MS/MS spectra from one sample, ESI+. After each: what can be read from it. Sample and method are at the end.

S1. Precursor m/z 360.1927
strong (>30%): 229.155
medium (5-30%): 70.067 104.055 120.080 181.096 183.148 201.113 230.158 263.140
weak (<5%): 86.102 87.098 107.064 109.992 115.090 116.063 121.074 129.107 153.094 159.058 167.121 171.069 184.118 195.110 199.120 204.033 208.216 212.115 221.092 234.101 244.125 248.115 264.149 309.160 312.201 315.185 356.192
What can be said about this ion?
C16H30N3O4S+; most likely C16H29N3O4S as [M+H]+. No structure assigned. Eluted at 139 s.
Candidates for C16H29N3O4S [M+H]+, with the chance of each: Met-Pro-Ile, CCC(C)C(NC(=O)C1CCCN1C(=O)C(N)CCSC)C(=O)O, p=0.26; Met-Pro-Leu, CSCCC(N)C(=O)N1CCCC1C(=O)NC(CC(C)C)C(=O)O, p=0.21; not listed, p=0.53
Peak assignments: m/z 104.055 C4H10NS+; m/z 120.080 C8H10N+; m/z 181.096 C9H13N2O2+; m/z 183.148 C10H19N2O+; m/z 201.113 C10H17O4+; m/z 229.155 C11H21N2O3+

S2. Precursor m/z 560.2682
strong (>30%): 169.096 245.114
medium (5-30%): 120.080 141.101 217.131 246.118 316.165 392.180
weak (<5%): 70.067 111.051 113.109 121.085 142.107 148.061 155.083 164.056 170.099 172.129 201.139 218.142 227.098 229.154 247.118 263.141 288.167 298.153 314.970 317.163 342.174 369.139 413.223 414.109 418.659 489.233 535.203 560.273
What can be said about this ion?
Likely CC(N)C(=O)N1CCCC1C(=O)NC(Cc1ccccc1)C(=O)N1CCCC1C(=O)NC(CCC(=O)O)C(=O)O or a close isomer (C27H37N5O8, [M+H]+). Class: Polypeptides. Eluted at 145 s.
Candidates for C27H37N5O8 [M+H]+, with the chance of each: CC(N)C(=O)N1CCCC1C(=O)NC(Cc1ccccc1)C(=O)N1CCCC1C(=O)NC(CCC(=O)O)C(=O)O, p=0.77; not listed, p=0.23
Peak assignments: m/z 70.067 C4H8N+; m/z 120.080 C8H10N+; m/z 142.107 C5H12N5+; m/z 169.096 C8H13N2O2+; m/z 227.098 C5H15N4O6+; m/z 229.154 C11H21N2O3+; m/z 245.114 C10H17N2O5+; m/z 560.273 precursor

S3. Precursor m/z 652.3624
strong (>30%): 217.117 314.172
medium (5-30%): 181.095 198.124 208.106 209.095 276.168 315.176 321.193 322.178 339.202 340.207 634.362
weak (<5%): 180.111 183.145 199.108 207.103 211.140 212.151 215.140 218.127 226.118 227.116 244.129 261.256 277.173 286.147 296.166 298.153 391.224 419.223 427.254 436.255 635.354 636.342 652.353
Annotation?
C30H50N7O9+; most likely C30H49N7O9 as [M+H]+. No structure assigned. Class: Polypeptides. Eluted at 128 s.
Candidates for C30H49N7O9 [M+H]+, with the chance of each: CC(C)CC(NC(=O)C1CCCN1C(=O)C(N)CCC(N)=O)C(=O)N1CCCC1C(=O)N1CCCC1C(=O)NC(C(=O)O)C(C)O (in silico), p=0.13; not listed, p=0.87
Peak assignments: m/z 198.124 C9H16N3O2+; m/z 211.140 C6H19N4O4+; m/z 226.118 C10H16N3O3+; m/z 391.224 C21H31N2O5+; m/z 634.362 C30H48N7O8+ (H2O lost)

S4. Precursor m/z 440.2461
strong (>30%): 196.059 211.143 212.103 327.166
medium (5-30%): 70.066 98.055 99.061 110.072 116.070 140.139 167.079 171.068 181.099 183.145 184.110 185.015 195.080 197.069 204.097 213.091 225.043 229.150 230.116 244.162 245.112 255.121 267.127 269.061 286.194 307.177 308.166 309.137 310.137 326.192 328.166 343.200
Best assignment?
Ion formula probably C26H34NO5+. May be an in-source fragment. Eluted at 125 s.
Peak assignments: m/z 70.066 C4H8N+; m/z 116.070 C5H10NO2+; m/z 181.099 C14H13+; m/z 195.080 C14H11O+; m/z 196.059 C9H10NO4+; m/z 213.091 C14H13O2+; m/z 230.116 C14H16NO2+; m/z 255.121 C13H19O5+; m/z 308.166 C20H22NO2+; m/z 326.192 C24H24N+

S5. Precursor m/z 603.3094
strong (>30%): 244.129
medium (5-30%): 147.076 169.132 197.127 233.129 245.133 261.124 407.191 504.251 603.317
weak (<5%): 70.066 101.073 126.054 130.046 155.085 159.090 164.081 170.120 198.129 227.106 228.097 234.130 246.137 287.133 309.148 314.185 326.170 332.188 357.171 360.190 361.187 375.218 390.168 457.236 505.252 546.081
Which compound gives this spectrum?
Likely CC(C)C(N)C(=O)N1CCCC1C(=O)NC(Cc1ccc(O)cc1)C(=O)N1CCCC1C(=O)NC(CCC(N)=O)C(=O)O or a close isomer (C29H42N6O8, [M+H]+). Class: Polypeptides. Eluted at 127 s.
Candidates for C29H42N6O8 [M+H]+, with the chance of each: CC(C)C(N)C(=O)N1CCCC1C(=O)NC(Cc1ccc(O)cc1)C(=O)N1CCCC1C(=O)NC(CCC(N)=O)C(=O)O, p=0.75; not listed, p=0.25
Peak assignments: m/z 147.076 C5H11N2O3+; m/z 233.129 C13H17N2O2+; m/z 244.129 C10H18N3O4+; m/z 504.251 C24H34N5O7+ (C5H9NO lost); m/z 603.317 precursor

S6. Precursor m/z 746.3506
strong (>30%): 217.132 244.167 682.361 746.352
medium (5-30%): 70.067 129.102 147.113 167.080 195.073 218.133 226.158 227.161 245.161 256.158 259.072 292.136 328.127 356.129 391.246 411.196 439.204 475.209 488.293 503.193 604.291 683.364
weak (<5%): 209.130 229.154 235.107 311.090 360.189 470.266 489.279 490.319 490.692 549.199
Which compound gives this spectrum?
C35H52N7O9S+; most likely C35H51N7O9S as [M+H]+. No structure assigned. Class: Polypeptides. Eluted at 140 s.
Candidates for C35H51N7O9S [M+H]+, with the chance of each: CS(=O)CCC(NC(=O)C1CCC(=O)N1)C(=O)N1CCCC1C(=O)NC(Cc1ccccc1)C(=O)N1CCCC1C(=O)NC(CCCCN)C(=O)O (in silico), p=0.19; not listed, p=0.81
Peak assignments: m/z 70.067 C4H8N+; m/z 129.102 C6H13N2O+; m/z 147.113 C6H15N2O2+; m/z 195.073 C4H11N4O5+; m/z 227.161 C9H19N6O+; m/z 229.154 C11H21N2O3+; m/z 235.107 C12H15N2O3+; m/z 244.167 C11H22N3O3+; m/z 245.161 C10H21N4O3+; m/z 549.199 C25H33N4O8S+; m/z 746.352 precursor

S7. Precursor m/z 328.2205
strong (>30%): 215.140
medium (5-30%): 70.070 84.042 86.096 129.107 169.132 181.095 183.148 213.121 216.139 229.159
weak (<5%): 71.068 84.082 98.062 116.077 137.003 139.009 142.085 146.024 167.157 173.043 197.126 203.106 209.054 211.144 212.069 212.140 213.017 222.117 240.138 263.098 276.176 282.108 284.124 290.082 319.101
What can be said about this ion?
[M+H]+ of C16H29N3O4; a weak lead is CCC(C)C(NC(=O)C1CCCN1C(=O)C(N)C(C)C)C(=O)O or something close to it. Eluted at 135 s.
Candidates for C16H29N3O4 [M+H]+, with the chance of each: Ile-Pro-Val, CCC(C)C(N)C(=O)N1CCCC1C(=O)NC(C(=O)O)C(C)C, p=0.29; Leu-Pro-Val, CC(C)CC(N)C(=O)N1CCCC1C(=O)NC(C(=O)O)C(C)C, p=0.10; CCC(C)C(NC(=O)C1CCCN1C(=O)C(N)C(C)C)C(=O)O, p=0.03; not listed, p=0.58
Peak assignments: m/z 86.096 C5H12N+; m/z 169.132 C9H17N2O+; m/z 181.095 C9H13N2O2+; m/z 183.148 C10H19N2O+; m/z 211.144 C11H19N2O2+; m/z 213.121 C10H17N2O3+; m/z 216.139 C14H18NO+

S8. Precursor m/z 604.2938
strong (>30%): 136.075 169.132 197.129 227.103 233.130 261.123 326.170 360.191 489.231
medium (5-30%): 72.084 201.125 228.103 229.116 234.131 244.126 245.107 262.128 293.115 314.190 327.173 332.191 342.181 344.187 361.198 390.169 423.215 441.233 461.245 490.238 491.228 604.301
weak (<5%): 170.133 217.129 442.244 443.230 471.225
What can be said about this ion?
Likely beta-casochemotide-1, CC(C)C(NC(=O)C1CCCN1C(=O)C(N)Cc1ccc(O)cc1)C(=O)NC(CCC(=O)O)C(=O)N1CCCC1C(=O)O or a close isomer (C29H41N5O9, [M+H]+). Class: Polypeptides. Eluted at 138 s.
Candidates for C29H41N5O9 [M+H]+, with the chance of each: beta-casochemotide-1, CC(C)C(NC(=O)C1CCCN1C(=O)C(N)Cc1ccc(O)cc1)C(=O)NC(CCC(=O)O)C(=O)N1CCCC1C(=O)O, p=0.73; not listed, p=0.27
Peak assignments: m/z 136.075 C8H10NO+; m/z 197.129 C10H17N2O2+; m/z 217.129 C8H17N4O3+; m/z 227.103 C10H15N2O4+; m/z 228.103 C14H14NO2+; m/z 233.130 C13H17N2O2+; m/z 261.123 C14H17N2O3+; m/z 344.187 C20H26NO4+; m/z 390.169 C19H24N3O6+; m/z 471.225 C24H31N4O6+; m/z 489.231 C24H33N4O7+; m/z 604.301 precursor

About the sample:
Organism or sample type: Pseudomonas aeruginosa
Acquired on: microTOF LC
Genotype: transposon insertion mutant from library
Strain: PA14
Extract: ethyl acetate/methanol
Title: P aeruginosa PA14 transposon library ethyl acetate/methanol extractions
Tags: proteomics
